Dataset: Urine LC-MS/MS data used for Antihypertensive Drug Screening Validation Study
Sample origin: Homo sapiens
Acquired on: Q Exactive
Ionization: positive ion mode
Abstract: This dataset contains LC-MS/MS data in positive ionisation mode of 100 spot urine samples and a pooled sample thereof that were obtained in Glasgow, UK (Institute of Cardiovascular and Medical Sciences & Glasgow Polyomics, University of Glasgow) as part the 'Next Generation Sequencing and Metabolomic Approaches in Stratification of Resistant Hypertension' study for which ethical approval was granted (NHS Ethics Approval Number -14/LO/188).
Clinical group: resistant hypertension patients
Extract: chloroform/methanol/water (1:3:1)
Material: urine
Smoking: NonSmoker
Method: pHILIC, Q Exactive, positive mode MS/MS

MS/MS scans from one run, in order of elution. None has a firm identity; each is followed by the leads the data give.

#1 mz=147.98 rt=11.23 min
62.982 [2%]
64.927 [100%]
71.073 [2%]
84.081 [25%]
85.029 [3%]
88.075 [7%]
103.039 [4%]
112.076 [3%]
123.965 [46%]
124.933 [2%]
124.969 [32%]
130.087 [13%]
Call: Likely inorganic or metal-containing ion. A better scan would help confirm this.

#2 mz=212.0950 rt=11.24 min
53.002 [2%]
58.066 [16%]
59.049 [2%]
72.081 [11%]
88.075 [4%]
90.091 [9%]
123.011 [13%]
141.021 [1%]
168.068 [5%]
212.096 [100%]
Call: Fragments with one fitting formula: 90.091 C4H12NO+, 88.075 C4H10NO+, 72.081 C4H10N+, 59.049 C3H7O+, 58.066 C3H8N+. No confident formula. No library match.

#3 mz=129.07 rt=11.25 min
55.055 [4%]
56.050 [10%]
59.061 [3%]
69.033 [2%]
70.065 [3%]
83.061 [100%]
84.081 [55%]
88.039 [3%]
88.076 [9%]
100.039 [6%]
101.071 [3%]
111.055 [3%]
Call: No confident formula. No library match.

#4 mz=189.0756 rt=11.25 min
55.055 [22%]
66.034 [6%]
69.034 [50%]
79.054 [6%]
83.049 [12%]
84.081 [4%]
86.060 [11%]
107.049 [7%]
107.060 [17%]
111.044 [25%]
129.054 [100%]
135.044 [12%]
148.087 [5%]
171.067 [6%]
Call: Fragments with one fitting formula: 171.067 C9H7N4+, 111.044 C6H7O2+, 107.060 C6H7N2+, 86.060 C4H8NO+, 83.049 C5H7O+, 69.034 C4H5O+, 66.034 C4H4N+, 55.055 C4H7+. No confident formula. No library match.

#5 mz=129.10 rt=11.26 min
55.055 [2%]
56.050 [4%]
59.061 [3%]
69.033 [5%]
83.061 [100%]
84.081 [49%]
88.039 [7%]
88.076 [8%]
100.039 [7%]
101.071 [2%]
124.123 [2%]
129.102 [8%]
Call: Fragments with one fitting formula: 83.061 C4H7N2+. No confident formula. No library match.

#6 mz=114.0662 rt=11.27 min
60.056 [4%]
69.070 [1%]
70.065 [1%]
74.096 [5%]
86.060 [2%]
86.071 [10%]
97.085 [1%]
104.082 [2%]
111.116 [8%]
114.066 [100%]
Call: Fragments with one fitting formula: 86.071 C3H8N3+, 86.060 C4H8NO+, 70.065 C4H8N+, 69.070 C5H9+. No confident formula. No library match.

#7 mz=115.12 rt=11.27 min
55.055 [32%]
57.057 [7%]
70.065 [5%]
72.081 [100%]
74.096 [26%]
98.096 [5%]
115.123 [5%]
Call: No confident formula. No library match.

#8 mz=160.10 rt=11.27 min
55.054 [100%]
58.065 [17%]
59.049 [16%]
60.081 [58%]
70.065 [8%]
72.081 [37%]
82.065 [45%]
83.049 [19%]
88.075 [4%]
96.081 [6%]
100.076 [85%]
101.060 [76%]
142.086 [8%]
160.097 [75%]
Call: No confident formula. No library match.
